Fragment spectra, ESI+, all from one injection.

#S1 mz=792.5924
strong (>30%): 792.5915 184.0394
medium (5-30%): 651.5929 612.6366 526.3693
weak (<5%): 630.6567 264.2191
A weak lead: PC 38:4, C46H84NO8P, [M+H-H2O]+. This scan alone may not settle the call. (p = 0.63). Retention time: 1177 s.

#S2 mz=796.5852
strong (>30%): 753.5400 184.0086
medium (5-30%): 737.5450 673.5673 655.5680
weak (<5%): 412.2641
Ion formula probably C45H83NO8P+. This scan alone may not settle the call. Retention time: 1179 s.

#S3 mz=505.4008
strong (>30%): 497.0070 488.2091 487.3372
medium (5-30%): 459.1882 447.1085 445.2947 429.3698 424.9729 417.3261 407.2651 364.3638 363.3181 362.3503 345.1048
Ion formula probably C30H53N2O4+. This scan alone may not settle the call. Retention time: 1184 s.

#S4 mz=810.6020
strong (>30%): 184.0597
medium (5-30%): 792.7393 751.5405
Ion formula probably C46H85NO8P+. Retention time: 1186 s.

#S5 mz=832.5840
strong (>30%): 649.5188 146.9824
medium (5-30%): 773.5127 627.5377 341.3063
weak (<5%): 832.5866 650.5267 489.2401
Fragments: 773.5127 C43H75NaO8P+, 627.5377 C41H71O4+, 341.3063 C21H41O3+, 146.9824 C2H5NaO4P+. A weak lead: PC 38:4, C46H84NO8P, [M+Na]+. (p = 0.50). Retention time: 1225 s.

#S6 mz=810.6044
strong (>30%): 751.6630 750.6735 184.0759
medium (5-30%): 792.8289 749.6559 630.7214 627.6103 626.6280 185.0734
Ion formula probably C46H85NO8P+. This scan alone may not settle the call. Much of the strong signal is not assigned to this ion. Retention time: 1241 s.

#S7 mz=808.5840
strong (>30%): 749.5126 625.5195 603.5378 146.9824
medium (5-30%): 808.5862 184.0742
Fragments: 749.5126 C41H75NaO8P+, 603.5378 C39H71O4+, 146.9824 C2H5NaO4P+. Ion formula probably C44H84NNaO8P+. Likely class: Glycerophospholipids. (p = 0.64). Retention time: 1247 s.

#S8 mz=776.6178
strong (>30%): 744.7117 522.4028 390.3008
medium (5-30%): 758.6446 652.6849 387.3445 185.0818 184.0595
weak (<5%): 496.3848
Fragments: 390.3008 C24H40NO3+, 185.0818 C9H13O4+. Ion formula probably C43H87NO8P+. Retention time: 1250 s.

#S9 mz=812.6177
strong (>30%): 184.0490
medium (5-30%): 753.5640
Composition C46H87NO8P+; not identified further. This scan alone may not settle the call. Retention time: 1250 s.

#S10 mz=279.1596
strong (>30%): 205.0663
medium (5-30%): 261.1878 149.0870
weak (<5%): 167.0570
Composition C16H23O4+; not identified further. This scan alone may not settle the call. Much of the strong signal is not assigned to this ion. Retention time: 1253 s.

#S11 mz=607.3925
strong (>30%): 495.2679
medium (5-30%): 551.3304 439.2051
Assigned ions: 551.3304 C34H48O4P+, 495.2679 C30H40O4P+. Ion C38H56O4P+, likely [M+H]+ of C38H55O4P; structure open. (p = 0.88). Retention time: 1257 s.
Candidates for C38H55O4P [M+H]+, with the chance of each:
- CC(C)(C)c1ccc(OP(=O)(Oc2ccc(C(C)(C)C)cc2C(C)(C)C)Oc2ccc(C(C)(C)C)cc2C(C)(C)C)cc1 (in silico), p=0.16
- (2-tert-butylphenyl) bis(2,4-ditert-butylphenyl) phosphate, CC(C)(C)c1ccc(OP(=O)(Oc2ccccc2C(C)(C)C)Oc2ccc(C(C)(C)C)cc2C(C)(C)C)c(C(C)(C)C)c1, p=0.04
- not listed, p=0.80

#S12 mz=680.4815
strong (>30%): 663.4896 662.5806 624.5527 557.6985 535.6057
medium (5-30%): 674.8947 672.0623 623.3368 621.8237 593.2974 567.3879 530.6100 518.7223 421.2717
Ion formula probably C42H67NO4P+. This ion alone may not settle the call. Retention time: 1258 s.

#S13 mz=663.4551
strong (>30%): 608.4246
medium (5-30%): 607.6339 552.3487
Composition C42H64O4P+; not identified further. This scan alone may not settle the call. Retention time: 1266 s.

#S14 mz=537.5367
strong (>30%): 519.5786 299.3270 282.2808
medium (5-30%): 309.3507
Ion formula probably C34H69N2O2+. Much of the strong signal is not assigned to this ion. Retention time: 1274 s.

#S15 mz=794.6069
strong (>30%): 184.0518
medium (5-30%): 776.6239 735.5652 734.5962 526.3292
Ion C46H85NO7P+, likely [M+H]+ of C46H84NO7P; structure open. Likely class: Glycerophospholipids. (p = 0.86). Retention time: 1276 s.

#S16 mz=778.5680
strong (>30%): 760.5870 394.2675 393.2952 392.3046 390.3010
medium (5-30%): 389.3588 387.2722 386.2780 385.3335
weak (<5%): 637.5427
Ion formula probably C45H79NO7P+. The selected precursor is its M+2 isotope peak. Retention time: 1277 s.

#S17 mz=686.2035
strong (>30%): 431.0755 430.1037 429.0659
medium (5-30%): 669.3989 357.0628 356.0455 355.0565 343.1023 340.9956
Reads as siloxane background ion. This scan alone may not settle the call. (p = 0.93). Retention time: 1294 s.

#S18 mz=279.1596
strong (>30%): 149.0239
Tentatively Dibutyl phthalate, CCCCOC(=O)c1ccccc1C(=O)OCCCC or a related isomer (C16H22O4, [M+H]+). Likely class: Benzene and substituted derivatives. (p = 0.52). Retention time: 1301 s.
Candidates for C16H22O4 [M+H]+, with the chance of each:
- Dibutyl phthalate, CCCCOC(=O)c1ccccc1C(=O)OCCCC, p=0.52
- Diisobutyl phthalate, CC(C)COC(=O)c1ccccc1C(=O)OCC(C)C, p=0.08
- Octyl hydrogen phthalate, CCCCCCCCOC(=O)c1ccccc1C(=O)O, p=0.05
- not listed, p=0.35

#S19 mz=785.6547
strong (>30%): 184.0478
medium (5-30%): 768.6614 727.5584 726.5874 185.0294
Ion formula probably C45H90N2O6P+. Retention time: 1309 s.

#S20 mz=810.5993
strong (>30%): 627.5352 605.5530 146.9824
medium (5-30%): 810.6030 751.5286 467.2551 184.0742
Composition C44H86NNaO8P+; not identified further. This scan alone may not settle the call. (p = 0.92). Retention time: 1314 s.

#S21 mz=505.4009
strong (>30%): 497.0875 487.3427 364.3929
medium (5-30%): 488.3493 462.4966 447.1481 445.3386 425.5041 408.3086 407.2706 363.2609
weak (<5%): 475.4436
Ion formula probably C30H53N2O4+. This scan alone may not settle the call. Retention time: 1322 s.

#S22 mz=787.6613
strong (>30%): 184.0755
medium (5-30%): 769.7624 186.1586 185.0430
A weak lead: SM 40:2;O2, C45H89N2O6P, [M+H]+. The selected precursor is its M+2 isotope peak. (p = 0.68). Retention time: 1325 s.

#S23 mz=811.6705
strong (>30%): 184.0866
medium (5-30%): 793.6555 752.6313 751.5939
Probably SM 42:3;O2, C47H91N2O6P, as [M+H]+. This scan alone may not settle the call. (p = 0.73). Retention time: 1336 s.

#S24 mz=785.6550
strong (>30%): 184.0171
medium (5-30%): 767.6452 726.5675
Main product ions: 767.6452 C45H88N2O5P+, 184.0171 C7H7NO3P+. Ion formula probably C45H90N2O6P+. (p = 0.86). Retention time: 1336 s.

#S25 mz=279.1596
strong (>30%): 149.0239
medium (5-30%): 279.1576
Ion C16H23O4+, likely [M+H]+ of C16H22O4; structure open. (p = 0.79). Retention time: 1336 s.
Candidates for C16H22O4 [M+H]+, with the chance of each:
- Dibutyl phthalate, CCCCOC(=O)c1ccccc1C(=O)OCCCC, p=0.30
- Diisobutyl phthalate, CC(C)COC(=O)c1ccccc1C(=O)OCC(C)C, p=0.07
- Octyl hydrogen phthalate, CCCCCCCCOC(=O)c1ccccc1C(=O)O, p=0.07
- not listed, p=0.56

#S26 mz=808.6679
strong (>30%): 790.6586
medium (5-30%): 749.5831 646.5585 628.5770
A weak lead: HexCer 42:2;O3, C48H91NO9, [M+H-H2O]+. This scan alone may not settle the call. (p = 0.67). Retention time: 1343 s.

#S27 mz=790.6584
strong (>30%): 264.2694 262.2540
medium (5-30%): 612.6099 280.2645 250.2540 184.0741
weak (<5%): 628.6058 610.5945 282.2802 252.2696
Assigned ions: 280.2645 C18H34NO+, 264.2694 C18H34N+, 262.2540 C18H32N+. A weak lead: HexCer 42:3;O2, C48H89NO8, [M+H-H2O]+. (p = 0.57). Retention time: 1345 s.

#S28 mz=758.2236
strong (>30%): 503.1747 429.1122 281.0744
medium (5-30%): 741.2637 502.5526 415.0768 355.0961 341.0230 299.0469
Reads as siloxane background ion. This scan alone may not settle the call. (p = 0.93). Retention time: 1356 s.

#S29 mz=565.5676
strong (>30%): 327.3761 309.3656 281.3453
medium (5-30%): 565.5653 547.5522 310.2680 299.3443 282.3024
Composition C36H73N2O2+; not identified further. This scan alone may not settle the call. Much of the strong signal is not assigned to this ion. Retention time: 1359 s.

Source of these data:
Mass spectrometer: LTQ Velos ETD
Method: lipidomics LC-MS/MS positive mode
Run type: pooled QC
Dataset: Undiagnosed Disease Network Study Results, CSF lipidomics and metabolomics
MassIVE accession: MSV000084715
